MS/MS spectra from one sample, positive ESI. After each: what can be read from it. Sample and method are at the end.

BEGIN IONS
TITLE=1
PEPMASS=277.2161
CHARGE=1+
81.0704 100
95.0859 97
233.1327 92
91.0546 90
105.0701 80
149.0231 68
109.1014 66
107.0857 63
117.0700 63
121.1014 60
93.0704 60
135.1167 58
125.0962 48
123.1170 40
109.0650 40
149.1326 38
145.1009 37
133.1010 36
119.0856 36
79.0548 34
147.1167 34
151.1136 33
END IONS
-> Fragments with one fitting formula: 149.1326 C11H17+, 147.1167 C11H15+, 145.1009 C11H13+, 135.1167 C10H15+, 123.1170 C9H15+, 121.1014 C9H13+, 119.0856 C9H11+, 117.0700 C9H9+, 109.1014 C8H13+, 107.0857 C8H11+, 105.0701 C8H9+, 95.0859 C7H11+, 93.0704 C7H9+, 91.0546 C7H7+, 81.0704 C6H9+, 79.0548 C6H7+. Often a marker: 91.0546 (benzyl or tropylium); isomers are possible. Formula: undetermined. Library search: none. tR 4.4 min.

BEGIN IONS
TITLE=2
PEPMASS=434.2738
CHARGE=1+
227.1274 100 C12H19O4+
399.2375 90 C21H35O7+ loss of H2O + NH3
125.0962 41 C8H13O+
189.1121 40 C9H17O4+
109.1014 38 C8H13+
245.1382 36 C12H21O5+
229.1430 34 C12H21O4+
400.2415 28
97.1016 27 C7H13+
89.0602 25 C4H9O2+
173.1176 17 C9H17O3+
228.1311 17
83.0861 15 C6H11+
107.0859 15 C8H11+
81.0705 12 C6H9+
95.0859 12 C7H11+
133.0862 10
93.0703 10 C7H9+
153.0910 8 C9H13O2+
171.1039 8
155.1087 8
111.0806 7 C7H11O+
END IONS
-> C21H40NO8+; most likely C21H36O8 as [M+NH4]+. No structure assigned. tR 4.4 min.

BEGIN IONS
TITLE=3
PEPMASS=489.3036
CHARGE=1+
489.3031 100 precursor
89.0602 17 C4H9O2+
133.0859 8
227.1275 5 C12H19O4+
87.0446 4 C4H7O2+
245.1380 4 C12H21O5+
101.0602 3 C5H9O2+
125.0977 3
107.0858 3 C8H11+
429.2819 3 C21H42NaO7+ loss of C2H4O2
83.0861 3 C6H11+
177.1125 3 C8H17O4+
95.0860 3 C7H11+
189.1143 2
93.0705 2 C7H9+
81.0704 2 C6H9+
109.1027 2
229.1438 2 C12H21O4+
228.1312 2
99.0445 2 C5H7O2+
447.3465 2
135.1167 2 C10H15+
END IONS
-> Tentative composition C23H46NaO9+. Another ion of the same compound would help confirm this. tR 4.4 min.

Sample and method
Source given for the study: environmental samples
Mass spectrometer: Q Exactive
Study design: The design compares surface locations and body sites by untargeted metabolomics.
Preparation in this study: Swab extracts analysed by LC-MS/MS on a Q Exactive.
This injection: area: driver; material: car surface swab
Data set: MS Human habitat Group 3
